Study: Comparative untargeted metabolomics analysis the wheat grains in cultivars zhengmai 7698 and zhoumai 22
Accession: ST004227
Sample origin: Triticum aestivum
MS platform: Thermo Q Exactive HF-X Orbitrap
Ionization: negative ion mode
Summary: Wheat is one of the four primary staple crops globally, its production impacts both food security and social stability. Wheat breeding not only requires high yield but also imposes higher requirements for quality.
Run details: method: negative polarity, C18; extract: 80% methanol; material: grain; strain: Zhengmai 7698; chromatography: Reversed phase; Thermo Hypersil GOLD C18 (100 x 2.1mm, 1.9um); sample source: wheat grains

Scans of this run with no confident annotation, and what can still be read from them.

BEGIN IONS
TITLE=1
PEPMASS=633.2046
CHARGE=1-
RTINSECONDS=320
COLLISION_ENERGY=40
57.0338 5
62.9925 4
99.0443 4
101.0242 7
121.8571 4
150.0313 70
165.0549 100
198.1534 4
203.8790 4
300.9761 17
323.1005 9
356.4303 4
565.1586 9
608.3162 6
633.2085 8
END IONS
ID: Tentative composition C27H37O17-.
Peak formulas, by exact mass: 165.0549: C9H9O3-; 150.0313: C8H6O3-•; 101.0242: C4H5O3-; 99.0443: C5H7O2-; 57.0338: C3H5O-

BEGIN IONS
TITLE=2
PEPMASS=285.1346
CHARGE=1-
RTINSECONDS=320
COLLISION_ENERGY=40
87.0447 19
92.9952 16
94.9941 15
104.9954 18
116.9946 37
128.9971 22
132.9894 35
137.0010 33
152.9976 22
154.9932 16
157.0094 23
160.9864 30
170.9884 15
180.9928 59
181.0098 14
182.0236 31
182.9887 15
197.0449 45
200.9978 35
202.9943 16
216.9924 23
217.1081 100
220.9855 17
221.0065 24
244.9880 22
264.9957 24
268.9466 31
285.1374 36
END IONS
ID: Tentative composition C15H17N4O2-. Another ion of the same compound would help confirm this. Some main peaks are unassigned, so the spectrum may be mixed. The spectrum may be mixed.

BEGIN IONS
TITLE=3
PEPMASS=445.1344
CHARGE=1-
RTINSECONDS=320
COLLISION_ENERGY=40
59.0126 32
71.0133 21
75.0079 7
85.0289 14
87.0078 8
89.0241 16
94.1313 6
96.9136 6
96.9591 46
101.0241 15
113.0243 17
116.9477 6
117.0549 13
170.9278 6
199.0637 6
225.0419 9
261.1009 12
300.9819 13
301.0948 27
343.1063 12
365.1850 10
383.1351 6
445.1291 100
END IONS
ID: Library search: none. No formula scored well.

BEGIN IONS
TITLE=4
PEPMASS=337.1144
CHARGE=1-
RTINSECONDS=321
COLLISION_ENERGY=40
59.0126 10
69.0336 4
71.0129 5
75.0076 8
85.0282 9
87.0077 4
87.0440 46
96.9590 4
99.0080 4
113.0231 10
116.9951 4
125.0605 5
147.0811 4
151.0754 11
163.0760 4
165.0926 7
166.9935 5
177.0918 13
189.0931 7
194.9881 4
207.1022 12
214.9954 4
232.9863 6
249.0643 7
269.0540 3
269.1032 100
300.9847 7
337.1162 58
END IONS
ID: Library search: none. No formula scored well. The spectrum may be mixed.

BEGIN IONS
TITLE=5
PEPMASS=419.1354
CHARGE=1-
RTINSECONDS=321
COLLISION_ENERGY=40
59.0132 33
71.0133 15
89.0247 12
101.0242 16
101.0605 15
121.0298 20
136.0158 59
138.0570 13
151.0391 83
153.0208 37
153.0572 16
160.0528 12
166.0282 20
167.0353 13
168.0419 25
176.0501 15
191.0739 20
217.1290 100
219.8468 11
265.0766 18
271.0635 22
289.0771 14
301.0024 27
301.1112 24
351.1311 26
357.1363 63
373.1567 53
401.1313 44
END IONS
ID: Ion formula C21H23O9-; adduct and structure open. The spectrum may be mixed.

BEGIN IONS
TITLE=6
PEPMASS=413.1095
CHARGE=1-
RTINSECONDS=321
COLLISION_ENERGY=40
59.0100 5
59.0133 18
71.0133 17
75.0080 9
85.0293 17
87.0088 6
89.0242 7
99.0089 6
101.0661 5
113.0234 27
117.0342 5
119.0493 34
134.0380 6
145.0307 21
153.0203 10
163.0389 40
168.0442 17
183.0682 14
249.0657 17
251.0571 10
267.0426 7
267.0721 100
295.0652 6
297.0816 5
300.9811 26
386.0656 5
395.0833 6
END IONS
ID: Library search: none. Ranked ion formulas (unconfirmed): C20H18FN4O3S- 0.87. Under C20H18FN4O3S-: fragments: 295.0652 C12H12FN4O2S-, 251.0571 C10H8FN4O3-, 183.0682 C7H8FN4O-, 163.0389 C9H7O3-, 153.0203 C5H2FN4O-, 134.0380 C3H8N3OS-, 119.0493 C8H7O-, 113.0234 C5H5O3-, 99.0089 C4H3O3-, 89.0242 C3H5O3-, 87.0088 C3H3O3-, 85.0293 C4H5O2-, 75.0080 C2H3O3-, 71.0133 C3H3O2-, 59.0133 C2H3O2-.

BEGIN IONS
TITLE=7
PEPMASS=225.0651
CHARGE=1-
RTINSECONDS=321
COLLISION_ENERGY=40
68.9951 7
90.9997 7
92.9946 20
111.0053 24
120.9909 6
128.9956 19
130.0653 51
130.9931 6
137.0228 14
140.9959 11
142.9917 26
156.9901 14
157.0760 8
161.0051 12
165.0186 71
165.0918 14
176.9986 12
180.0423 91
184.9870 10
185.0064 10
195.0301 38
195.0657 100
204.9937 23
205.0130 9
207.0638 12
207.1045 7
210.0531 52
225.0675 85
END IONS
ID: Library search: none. Ranked ion formulas (unconfirmed): C6H14N2O5P- 0.09. Neutral losses: CH3NO to 180.0423. The spectrum may be mixed.

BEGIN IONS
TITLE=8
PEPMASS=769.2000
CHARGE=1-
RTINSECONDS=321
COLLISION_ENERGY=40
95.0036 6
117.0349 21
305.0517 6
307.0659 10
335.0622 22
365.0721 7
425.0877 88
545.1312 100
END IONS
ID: Tentative composition C37H37O18-. A better scan would help confirm this.

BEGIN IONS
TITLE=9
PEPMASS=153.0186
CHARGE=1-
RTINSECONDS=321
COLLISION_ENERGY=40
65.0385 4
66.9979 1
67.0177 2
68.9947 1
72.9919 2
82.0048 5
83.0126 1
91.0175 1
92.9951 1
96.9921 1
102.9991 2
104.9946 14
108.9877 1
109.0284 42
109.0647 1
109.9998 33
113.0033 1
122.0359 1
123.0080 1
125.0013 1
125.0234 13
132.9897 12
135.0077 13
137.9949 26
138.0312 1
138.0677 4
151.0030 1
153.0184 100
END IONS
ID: Ion C7H5O4-, likely [M-H]- of C7H6O4; structure open.
Ranked candidates for C7H6O4 [M-H]-: 0.09 neopatulin, O=C1C=C2COC(O)C=C2O1; 0.06 2-methoxy-7,8-dioxabicyclo[4.2.0]octa-1(6),2,4-trien-3-ol, COc1c(O)ccc2ooc12; 0.04 3,4,5-trihydroxycyclohepta-2,4,6-trien-1-one, O=c1ccc(O)c(O)c(O)c1; 0.81 something else
Peak formulas, by exact mass: 153.0184: C7H5O4- (precursor); 125.0234: C6H5O3- loss of CO; 109.0284: C6H5O2- loss of CO2; 82.0048: C4H2O2-•; 67.0177: C4H3O- loss of C3H2O3; 65.0385: C5H5- loss of C2O4

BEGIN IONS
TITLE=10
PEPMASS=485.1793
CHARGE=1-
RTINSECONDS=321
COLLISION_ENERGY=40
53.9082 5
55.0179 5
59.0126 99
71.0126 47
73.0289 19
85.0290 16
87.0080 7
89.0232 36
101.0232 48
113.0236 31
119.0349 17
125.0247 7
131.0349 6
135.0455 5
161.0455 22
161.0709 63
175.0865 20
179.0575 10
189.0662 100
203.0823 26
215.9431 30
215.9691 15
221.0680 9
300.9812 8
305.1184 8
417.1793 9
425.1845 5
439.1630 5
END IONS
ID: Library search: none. No formula scored well. Neutral losses: C12H20O10 to 161.0709. The spectrum may be mixed.

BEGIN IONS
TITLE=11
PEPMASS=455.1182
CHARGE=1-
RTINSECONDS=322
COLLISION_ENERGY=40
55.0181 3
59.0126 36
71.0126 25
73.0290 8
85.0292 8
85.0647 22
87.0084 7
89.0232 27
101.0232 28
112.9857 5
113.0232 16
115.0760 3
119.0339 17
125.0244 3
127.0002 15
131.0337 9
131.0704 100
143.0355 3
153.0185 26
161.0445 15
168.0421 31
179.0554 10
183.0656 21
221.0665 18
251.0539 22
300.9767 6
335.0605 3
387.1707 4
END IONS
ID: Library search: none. Ranked ion formulas (unconfirmed): C14H24N4O11P- 0.37. The spectrum may be mixed.

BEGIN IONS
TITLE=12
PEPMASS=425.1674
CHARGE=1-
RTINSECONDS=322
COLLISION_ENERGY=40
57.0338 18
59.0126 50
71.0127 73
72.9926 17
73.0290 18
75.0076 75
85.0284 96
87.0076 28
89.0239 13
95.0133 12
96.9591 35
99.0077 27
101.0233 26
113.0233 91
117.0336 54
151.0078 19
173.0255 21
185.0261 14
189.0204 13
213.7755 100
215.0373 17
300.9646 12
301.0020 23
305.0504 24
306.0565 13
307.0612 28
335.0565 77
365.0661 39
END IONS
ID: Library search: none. No formula scored well.

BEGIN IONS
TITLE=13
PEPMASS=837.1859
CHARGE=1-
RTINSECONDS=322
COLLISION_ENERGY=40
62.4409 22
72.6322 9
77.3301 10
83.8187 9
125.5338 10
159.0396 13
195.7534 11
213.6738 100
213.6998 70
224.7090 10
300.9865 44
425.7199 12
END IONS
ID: Tentative composition C38H38NaO20-. Another ion of the same compound would help confirm this. Some main peaks are unassigned, so the spectrum may be mixed.

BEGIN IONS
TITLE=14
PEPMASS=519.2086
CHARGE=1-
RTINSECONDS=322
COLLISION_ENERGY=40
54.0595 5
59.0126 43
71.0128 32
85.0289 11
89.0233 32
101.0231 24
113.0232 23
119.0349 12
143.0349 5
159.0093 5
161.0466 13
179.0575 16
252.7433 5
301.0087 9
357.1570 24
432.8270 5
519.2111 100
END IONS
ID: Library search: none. No formula scored well.

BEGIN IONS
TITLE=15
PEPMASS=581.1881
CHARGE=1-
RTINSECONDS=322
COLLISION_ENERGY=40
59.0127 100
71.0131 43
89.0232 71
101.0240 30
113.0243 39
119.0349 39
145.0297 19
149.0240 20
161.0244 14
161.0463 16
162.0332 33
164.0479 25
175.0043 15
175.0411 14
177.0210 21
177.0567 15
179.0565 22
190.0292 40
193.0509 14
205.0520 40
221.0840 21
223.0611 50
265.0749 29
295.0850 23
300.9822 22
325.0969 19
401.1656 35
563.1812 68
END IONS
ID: Ion formula C27H33O14-; adduct and structure open. A better scan would help confirm this.
